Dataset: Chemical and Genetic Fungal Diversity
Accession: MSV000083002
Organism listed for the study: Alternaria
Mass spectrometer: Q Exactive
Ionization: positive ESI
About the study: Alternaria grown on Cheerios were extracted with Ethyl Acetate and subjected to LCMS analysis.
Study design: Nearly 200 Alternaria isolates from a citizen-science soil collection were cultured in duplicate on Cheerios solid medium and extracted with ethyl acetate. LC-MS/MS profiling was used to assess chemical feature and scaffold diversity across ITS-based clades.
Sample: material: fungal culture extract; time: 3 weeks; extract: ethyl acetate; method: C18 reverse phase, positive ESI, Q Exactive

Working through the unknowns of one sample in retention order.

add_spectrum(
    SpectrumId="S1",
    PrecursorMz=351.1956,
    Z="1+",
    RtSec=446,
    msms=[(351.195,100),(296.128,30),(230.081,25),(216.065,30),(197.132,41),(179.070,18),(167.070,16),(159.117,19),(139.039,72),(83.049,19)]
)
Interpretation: Ion formula probably C23H27O3+. Confidence 0.89.
Peak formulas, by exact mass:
- 83.049 C5H7O+
- 139.039 C7H7O3+
- 159.117 C12H15+
- 167.070 C9H11O3+
- 179.070 C10H11O3+
- 197.132 C15H17+
- 351.195 precursor

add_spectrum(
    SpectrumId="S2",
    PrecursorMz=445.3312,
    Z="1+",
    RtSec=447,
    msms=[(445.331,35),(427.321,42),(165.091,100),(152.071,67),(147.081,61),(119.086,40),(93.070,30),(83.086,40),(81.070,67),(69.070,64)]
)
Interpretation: Tentatively CC(C)C(C)C=CC(C)C1CCC(C2=CC3OC34CC(O)CCC4(C)C2=O)C1(C)CCO or a related isomer (C28H44O4, [M+H]+). Confidence 0.50.
Peak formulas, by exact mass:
- 69.070 C5H9+
- 81.070 C6H9+
- 83.086 C6H11+
- 93.070 C7H9+
- 119.086 C9H11+
- 147.081 C10H11O+
- 165.091 C10H13O2+
- 427.321 C28H43O3+
- 445.331 precursor
Possible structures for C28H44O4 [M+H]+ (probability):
- CC(C)C(C)C=CC(C)C1CCC(C2=CC3OC34CC(O)CCC4(C)C2=O)C1(C)CCO: 12%
- something else: 88%

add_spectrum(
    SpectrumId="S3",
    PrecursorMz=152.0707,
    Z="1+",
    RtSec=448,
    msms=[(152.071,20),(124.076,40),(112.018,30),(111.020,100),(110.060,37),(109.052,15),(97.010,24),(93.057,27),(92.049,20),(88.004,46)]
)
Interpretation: Ion formula probably C8H10NO2+. Some main peaks are unassigned, so the spectrum may be mixed.

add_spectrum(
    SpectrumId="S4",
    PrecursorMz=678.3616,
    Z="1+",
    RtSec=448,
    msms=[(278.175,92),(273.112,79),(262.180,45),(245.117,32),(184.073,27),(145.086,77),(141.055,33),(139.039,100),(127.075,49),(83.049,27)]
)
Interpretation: Candidate ion formulas, none certain: C32H57NO12P+ 0.35. Low-mass fragments fit 145.086 C7H13O3+, 141.055 C7H9O3+, 139.039 C7H7O3+, 127.075 C7H11O2+, 83.049 C5H7O+.

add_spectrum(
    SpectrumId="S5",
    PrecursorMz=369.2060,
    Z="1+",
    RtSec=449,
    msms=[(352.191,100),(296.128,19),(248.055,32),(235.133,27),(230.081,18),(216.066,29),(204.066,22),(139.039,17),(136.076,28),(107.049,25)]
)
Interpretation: Low-mass fragments fit 139.039 C7H7O3+, 136.076 C8H10NO+, 107.049 C7H7O+. Often a marker: 136.076 (tyrosine immonium); isomers are possible.

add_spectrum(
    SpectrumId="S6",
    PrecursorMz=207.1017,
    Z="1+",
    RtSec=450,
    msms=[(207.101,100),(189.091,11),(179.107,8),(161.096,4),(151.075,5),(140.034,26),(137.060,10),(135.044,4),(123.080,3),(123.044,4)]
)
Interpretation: Ion formula C12H15O3+; adduct and structure open. Confidence 0.99.
Peak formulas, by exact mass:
- 123.044 C7H7O2+
- 123.080 C8H11O+
- 135.044 C8H7O2+
- 137.060 C8H9O2+
- 151.075 C9H11O2+
- 161.096 C11H13O+
- 179.107 C11H15O2+
- 189.091 C12H13O2+
- 207.101 precursor

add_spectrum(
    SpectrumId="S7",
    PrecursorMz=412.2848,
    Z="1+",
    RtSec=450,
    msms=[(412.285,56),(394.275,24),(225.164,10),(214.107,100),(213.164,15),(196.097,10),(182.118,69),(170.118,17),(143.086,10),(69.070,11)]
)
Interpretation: Ion formula C26H38NO3+; adduct and structure open. Confidence 0.99.
Peak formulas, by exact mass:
- 69.070 C5H9+
- 143.086 C11H11+
- 170.118 C9H16NO2+
- 182.118 C10H16NO2+
- 196.097 C10H14NO3+
- 213.164 C16H21+
- 225.164 C17H21+
- 394.275 C26H36NO2+
- 412.285 precursor

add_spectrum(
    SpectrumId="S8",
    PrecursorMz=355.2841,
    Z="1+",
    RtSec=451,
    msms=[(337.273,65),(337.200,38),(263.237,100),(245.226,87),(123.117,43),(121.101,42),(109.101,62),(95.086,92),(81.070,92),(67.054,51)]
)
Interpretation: Likely formula C21H38O4 ([M+H]+, ion C21H39O4+). Confidence 0.97.
Peak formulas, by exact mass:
- 67.054 C5H7+
- 81.070 C6H9+
- 95.086 C7H11+
- 109.101 C8H13+
- 121.101 C9H13+
- 123.117 C9H15+
- 245.226 C18H29+
- 263.237 C18H31O+
- 337.273 C21H37O3+

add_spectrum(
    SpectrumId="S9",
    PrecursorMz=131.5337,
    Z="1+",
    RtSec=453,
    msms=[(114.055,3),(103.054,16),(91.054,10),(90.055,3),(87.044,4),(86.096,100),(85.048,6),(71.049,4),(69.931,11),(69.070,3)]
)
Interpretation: No annotation.

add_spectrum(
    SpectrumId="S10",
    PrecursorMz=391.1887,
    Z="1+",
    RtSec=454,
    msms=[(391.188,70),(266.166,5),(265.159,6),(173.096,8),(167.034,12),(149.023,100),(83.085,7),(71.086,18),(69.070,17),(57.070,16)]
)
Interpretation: Ion formula probably C23H28NaO4+. This ion alone may not settle the call. Confidence 0.62.
Peak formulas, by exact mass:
- 57.070 C4H9+
- 69.070 C5H9+
- 71.086 C5H11+
- 83.085 C6H11+
- 149.023 C8H5O3+
- 167.034 C8H7O4+
- 173.096 C12H13O+
- 265.159 C19H21O+
- 391.188 precursor

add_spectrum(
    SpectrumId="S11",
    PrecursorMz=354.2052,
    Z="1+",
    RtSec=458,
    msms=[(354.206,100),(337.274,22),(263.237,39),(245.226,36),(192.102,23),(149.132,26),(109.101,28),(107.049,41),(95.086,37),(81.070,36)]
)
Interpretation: Low-mass fragments fit 149.132 C11H17+, 109.101 C8H13+, 107.049 C7H7O+, 95.086 C7H11+, 81.070 C6H9+.

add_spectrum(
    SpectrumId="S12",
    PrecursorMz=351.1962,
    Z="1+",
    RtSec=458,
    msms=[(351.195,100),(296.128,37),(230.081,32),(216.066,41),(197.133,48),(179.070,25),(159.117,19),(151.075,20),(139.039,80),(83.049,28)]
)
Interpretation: Ion formula probably C23H27O3+. Confidence 0.89.
Peak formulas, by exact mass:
- 83.049 C5H7O+
- 139.039 C7H7O3+
- 151.075 C9H11O2+
- 159.117 C12H15+
- 179.070 C10H11O3+
- 197.133 C15H17+
- 351.195 precursor

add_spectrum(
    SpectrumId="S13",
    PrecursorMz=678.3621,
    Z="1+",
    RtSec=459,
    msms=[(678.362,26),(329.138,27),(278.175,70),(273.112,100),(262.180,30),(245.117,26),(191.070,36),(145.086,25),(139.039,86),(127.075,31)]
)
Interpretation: Candidate ion formulas, none certain: C32H57NO12P+ 0.29. Low-mass fragments fit 145.086 C7H13O3+, 139.039 C7H7O3+, 127.075 C7H11O2+.

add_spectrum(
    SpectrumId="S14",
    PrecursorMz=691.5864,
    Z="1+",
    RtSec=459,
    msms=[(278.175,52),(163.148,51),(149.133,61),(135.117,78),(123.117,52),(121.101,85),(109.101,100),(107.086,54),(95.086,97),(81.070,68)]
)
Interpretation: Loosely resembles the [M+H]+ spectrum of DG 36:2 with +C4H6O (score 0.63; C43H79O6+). Candidate ion formulas, none certain: C43H79O6+ 0.87. Top candidate: [M+H]+ of C43H78O6. If C43H79O6+: fragment formulas: 163.148 C12H19+, 149.133 C11H17+, 135.117 C10H15+, 123.117 C9H15+, 121.101 C9H13+, 109.101 C8H13+, 107.086 C8H11+, 95.086 C7H11+, 81.070 C6H9+.

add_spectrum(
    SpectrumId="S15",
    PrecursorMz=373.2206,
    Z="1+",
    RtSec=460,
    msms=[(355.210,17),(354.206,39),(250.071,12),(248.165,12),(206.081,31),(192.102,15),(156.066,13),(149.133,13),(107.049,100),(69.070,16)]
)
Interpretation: Low-mass fragments fit 156.066 C7H10NO3+, 149.133 C11H17+, 107.049 C7H7O+, 69.070 C5H9+.

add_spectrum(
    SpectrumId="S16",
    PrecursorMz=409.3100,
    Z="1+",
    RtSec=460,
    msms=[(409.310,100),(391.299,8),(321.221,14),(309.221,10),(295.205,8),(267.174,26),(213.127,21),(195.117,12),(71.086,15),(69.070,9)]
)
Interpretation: Ion formula probably C28H41O2+. This scan alone may not settle the call. Confidence 0.80.
Peak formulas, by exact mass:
- 69.070 C5H9+
- 71.086 C5H11+
- 195.117 C15H15+
- 213.127 C15H17O+
- 267.174 C19H23O+
- 295.205 C21H27O+
- 309.221 C22H29O+
- 321.221 C23H29O+
- 391.299 C28H39O+
- 409.310 precursor

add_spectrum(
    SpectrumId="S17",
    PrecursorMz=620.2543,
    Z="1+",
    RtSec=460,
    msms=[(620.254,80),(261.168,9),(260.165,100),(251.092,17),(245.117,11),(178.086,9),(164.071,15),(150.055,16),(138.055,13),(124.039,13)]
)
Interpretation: Candidate ion formulas, none certain: C27H42NO15+ 0.81. If C27H42NO15+: fragments: 260.165 C16H22NO2+, 251.092 C13H15O5+, 245.117 C15H17O3+, 178.086 C10H12NO2+, 164.071 C9H10NO2+, 150.055 C8H8NO2+.

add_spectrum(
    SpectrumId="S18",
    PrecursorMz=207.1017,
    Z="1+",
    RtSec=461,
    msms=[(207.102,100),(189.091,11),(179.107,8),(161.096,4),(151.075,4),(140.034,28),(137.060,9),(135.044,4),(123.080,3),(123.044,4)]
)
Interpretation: Ion formula C12H15O3+; adduct and structure open. Confidence 0.99.
Peak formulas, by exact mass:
- 123.044 C7H7O2+
- 123.080 C8H11O+
- 135.044 C8H7O2+
- 137.060 C8H9O2+
- 151.075 C9H11O2+
- 161.096 C11H13O+
- 179.107 C11H15O2+
- 189.091 C12H13O2+
- 207.102 precursor

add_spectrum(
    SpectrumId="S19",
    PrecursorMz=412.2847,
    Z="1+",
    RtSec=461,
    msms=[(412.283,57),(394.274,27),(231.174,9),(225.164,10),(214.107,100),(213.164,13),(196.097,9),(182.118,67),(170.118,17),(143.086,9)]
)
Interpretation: Ion formula C26H38NO3+; adduct and structure open. Confidence 0.99.
Peak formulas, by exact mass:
- 143.086 C11H11+
- 170.118 C9H16NO2+
- 182.118 C10H16NO2+
- 196.097 C10H14NO3+
- 213.164 C16H21+
- 225.164 C17H21+
- 231.174 C16H23O+
- 394.274 C26H36NO2+
- 412.283 precursor

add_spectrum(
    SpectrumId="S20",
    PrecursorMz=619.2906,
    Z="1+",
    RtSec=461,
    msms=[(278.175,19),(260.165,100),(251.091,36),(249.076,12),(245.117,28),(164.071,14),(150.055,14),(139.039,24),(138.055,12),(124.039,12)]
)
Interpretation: Low-mass fragments fit 139.039 C7H7O3+, 138.055 C7H8NO2+, 124.039 C6H6NO2+.

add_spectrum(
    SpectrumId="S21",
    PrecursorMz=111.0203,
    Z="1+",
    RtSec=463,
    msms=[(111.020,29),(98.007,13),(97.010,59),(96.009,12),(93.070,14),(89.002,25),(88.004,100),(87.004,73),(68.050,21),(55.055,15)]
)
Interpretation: Not annotated.

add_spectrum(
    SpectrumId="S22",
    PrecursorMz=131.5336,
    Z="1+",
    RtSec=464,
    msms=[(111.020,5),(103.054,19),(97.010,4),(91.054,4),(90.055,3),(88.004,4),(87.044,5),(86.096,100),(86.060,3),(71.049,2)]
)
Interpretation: No annotation.

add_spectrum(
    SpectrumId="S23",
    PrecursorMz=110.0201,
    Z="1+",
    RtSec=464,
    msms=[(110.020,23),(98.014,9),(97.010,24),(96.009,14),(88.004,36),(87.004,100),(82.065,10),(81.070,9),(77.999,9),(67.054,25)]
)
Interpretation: Likely magnesium adduct ion: MgC2H4N3O+. This scan alone may not settle the call. Confidence 0.89.

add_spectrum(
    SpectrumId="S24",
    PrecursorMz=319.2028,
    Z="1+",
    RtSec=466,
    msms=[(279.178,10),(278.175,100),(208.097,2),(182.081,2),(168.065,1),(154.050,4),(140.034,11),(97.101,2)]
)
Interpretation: Candidate ion formulas, none certain: C18H27N2O3+ 0.27. Low-mass fragments fit 140.034 C6H6NO3+.

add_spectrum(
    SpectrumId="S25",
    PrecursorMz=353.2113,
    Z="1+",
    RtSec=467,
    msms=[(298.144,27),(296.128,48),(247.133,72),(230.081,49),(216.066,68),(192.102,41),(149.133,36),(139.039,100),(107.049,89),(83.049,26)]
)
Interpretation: Likely formula C23H28O3 ([M+H]+, ion C23H29O3+). Confidence 0.78.
Peak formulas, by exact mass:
- 83.049 C5H7O+
- 107.049 C7H7O+
- 139.039 C7H7O3+
- 149.133 C11H17+
- 247.133 C15H19O3+
Possible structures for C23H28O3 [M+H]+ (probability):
- Citreoviripyrone A, COc1cc(=O)oc(C=CC=CC2C(C)C3(C)C=C(C)C=C(C)C23)c1C: 12%
- Citreomontanin, CC=C(C)C=C(C)C=C(C)C=CC=CC=Cc1oc(=O)cc(OC)c1C: 4%
- something else: 84%

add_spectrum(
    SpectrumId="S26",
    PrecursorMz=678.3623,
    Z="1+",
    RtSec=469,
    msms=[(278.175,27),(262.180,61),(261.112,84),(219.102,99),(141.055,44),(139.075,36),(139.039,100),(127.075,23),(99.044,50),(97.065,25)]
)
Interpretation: Candidate ion formulas, none certain: C39H52NO9+ 0.10. Low-mass fragments fit 141.055 C7H9O3+, 139.039 C7H7O3+, 127.075 C7H11O2+, 99.044 C5H7O2+, 97.065 C6H9O+.

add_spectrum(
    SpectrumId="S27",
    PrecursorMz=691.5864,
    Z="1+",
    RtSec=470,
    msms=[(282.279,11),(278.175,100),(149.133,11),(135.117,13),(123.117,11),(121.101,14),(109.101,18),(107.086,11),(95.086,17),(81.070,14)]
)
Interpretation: Low-mass fragments fit 149.133 C11H17+, 135.117 C10H15+, 123.117 C9H15+, 121.101 C9H13+, 109.101 C8H13+, 107.086 C8H11+, 95.086 C7H11+, 81.070 C6H9+.

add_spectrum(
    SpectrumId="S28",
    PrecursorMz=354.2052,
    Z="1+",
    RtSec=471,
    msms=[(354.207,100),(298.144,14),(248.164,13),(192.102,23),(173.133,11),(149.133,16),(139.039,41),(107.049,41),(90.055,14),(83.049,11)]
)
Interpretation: Ion formula probably C22H28NO3+. This scan alone may not settle the call. Confidence 0.86.
Peak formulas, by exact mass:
- 83.049 C5H7O+
- 90.055 C3H8NO2+
- 107.049 C7H7O+
- 139.039 C7H7O3+
- 149.133 C11H17+
- 173.133 C13H17+
- 192.102 C11H14NO2+
- 248.164 C15H22NO2+
- 298.144 C18H20NO3+
- 354.207 precursor

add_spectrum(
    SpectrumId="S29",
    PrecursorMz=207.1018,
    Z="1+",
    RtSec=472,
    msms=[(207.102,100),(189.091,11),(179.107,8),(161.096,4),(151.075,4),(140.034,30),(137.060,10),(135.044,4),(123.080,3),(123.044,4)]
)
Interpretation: Ion formula C12H15O3+; adduct and structure open. Confidence 0.99.
Peak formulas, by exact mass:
- 123.044 C7H7O2+
- 123.080 C8H11O+
- 135.044 C8H7O2+
- 137.060 C8H9O2+
- 151.075 C9H11O2+
- 161.096 C11H13O+
- 179.107 C11H15O2+
- 189.091 C12H13O2+
- 207.102 precursor

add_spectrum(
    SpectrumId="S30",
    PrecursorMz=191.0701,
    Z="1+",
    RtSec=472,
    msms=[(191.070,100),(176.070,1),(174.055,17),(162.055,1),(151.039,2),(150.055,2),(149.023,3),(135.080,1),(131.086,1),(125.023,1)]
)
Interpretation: Likely calcium adduct ion: CaC5H15N2O3+. Confidence 0.57.

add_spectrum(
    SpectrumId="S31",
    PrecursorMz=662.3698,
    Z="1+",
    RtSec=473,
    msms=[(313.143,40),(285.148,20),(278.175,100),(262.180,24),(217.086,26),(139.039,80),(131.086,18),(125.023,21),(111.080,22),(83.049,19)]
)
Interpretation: Candidate ion formulas, none certain: C39H52NO8+ 0.28. Low-mass fragments fit 139.039 C7H7O3+, 131.086 C10H11+, 125.023 C6H5O3+, 111.080 C7H11O+, 83.049 C5H7O+.

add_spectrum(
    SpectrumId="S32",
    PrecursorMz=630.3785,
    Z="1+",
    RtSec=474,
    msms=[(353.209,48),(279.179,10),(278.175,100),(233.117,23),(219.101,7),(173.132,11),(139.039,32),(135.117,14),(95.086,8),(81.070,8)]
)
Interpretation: Low-mass fragments fit 173.132 C13H17+, 139.039 C7H7O3+, 135.117 C10H15+, 95.086 C7H11+, 81.070 C6H9+.

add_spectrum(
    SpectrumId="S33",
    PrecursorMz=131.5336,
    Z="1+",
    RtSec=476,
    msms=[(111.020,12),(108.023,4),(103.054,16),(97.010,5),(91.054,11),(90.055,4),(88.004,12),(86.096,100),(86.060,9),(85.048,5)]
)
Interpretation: Unknown.

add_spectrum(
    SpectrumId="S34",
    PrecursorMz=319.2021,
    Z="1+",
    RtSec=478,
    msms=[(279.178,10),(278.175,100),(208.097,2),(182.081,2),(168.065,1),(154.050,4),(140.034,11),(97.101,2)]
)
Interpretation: Candidate ion formulas, none certain: C18H27N2O3+ 0.76. Top candidate: [M+H]+ of C18H26N2O3. If C18H27N2O3+: assigned ions: 278.175 C16H24NO3+, 140.034 C6H6NO3+.
